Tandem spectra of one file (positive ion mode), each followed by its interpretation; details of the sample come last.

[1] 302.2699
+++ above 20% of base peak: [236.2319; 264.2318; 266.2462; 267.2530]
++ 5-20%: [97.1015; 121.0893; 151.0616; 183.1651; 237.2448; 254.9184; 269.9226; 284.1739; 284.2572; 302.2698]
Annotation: Best ion formula, uncertain: C17H36NO3+. Estimated probability 0.55. Observed at 4.5 min.
Peak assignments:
m/z 97.1015 C7H13+
m/z 266.2462 C17H32NO+ (loss of 2 H2O)
m/z 284.2572 C17H34NO2+ (loss of H2O)
m/z 302.2698 C17H36NO3+ precursor

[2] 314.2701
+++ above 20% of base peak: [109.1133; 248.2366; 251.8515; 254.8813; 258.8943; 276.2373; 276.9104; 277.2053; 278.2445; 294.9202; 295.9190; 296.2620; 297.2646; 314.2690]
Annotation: Best ion formula, uncertain: C18H36NO3+. Some main peaks are unassigned, so the spectrum may be mixed. Observed at 4.5 min.

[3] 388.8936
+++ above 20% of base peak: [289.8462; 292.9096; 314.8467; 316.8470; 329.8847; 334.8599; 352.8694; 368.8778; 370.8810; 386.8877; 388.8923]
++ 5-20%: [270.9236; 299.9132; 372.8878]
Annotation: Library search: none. Formula: undetermined. Losses from the precursor: H2O to 370.8810, 2 H2O to 352.8694, 3 H2O to 334.8599. Observed at 4.5 min.

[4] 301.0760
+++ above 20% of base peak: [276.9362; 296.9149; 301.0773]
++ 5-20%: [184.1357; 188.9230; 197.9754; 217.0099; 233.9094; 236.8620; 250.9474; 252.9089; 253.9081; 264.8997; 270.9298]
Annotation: Best ion formula, uncertain: C18H15NaOP+. This ion alone may not settle the call. Some main peaks are unassigned, so the spectrum may be mixed. Observed at 4.5 min.

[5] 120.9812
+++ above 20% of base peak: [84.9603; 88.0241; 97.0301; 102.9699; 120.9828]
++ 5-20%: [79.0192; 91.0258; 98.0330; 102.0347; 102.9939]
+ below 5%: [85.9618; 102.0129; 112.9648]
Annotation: Likely inorganic or metal-containing ion. A better scan would help confirm this. Estimated probability 0.78. Observed at 4.4 min.

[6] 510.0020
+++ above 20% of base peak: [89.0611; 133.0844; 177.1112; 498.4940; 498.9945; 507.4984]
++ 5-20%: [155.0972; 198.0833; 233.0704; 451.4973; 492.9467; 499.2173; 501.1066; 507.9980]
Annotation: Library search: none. Formula: undetermined. Observed at 4.2 min.

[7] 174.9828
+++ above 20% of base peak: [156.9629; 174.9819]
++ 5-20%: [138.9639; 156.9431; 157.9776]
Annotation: Likely inorganic or metal-containing ion. A better scan would help confirm this. Estimated probability 0.77. Observed at 4.4 min.

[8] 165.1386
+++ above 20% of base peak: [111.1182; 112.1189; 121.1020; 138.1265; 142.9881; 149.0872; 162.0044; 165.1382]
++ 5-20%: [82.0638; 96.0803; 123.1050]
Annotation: Likely formula C10H16N2 ([M+H]+, ion C10H17N2+). Estimated probability 0.82. Observed at 4.3 min.
Peak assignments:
m/z 82.0638 C5H8N+ (loss of C5H9N)
m/z 96.0803 C6H10N+ (loss of C4H7N)
m/z 111.1182 C8H15+ (loss of C2H2N2)
m/z 121.1020 C9H13+ (loss of CH4N2)
m/z 138.1265 C9H16N+ (loss of HCN)
m/z 165.1382 C10H17N2+ precursor
Possible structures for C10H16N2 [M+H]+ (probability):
2,5-diisocyano-2,4-dimethylhexane, [C-]#[N+]C(C)C(C)CC(C)(C)[N+]#[C-], p=0.11
1-isocyano-4-(isocyanomethyl)heptane, [C-]#[N+]CCCC(CCC)C[N+]#[C-], p=0.07
C=C(C=CC(C)=NC=N)C(C)C, p=0.04
not listed, p=0.78

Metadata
Organism or sample type: Homo sapiens
Acquired on: maXis
Run details: clinical group: healthy; method: C18 reverse phase, ESI positive, maXis; material: facial skin swab; extract: ethanol-water 1:1
Dataset: Shiseido skin samples
Keywords: skin, beauty products
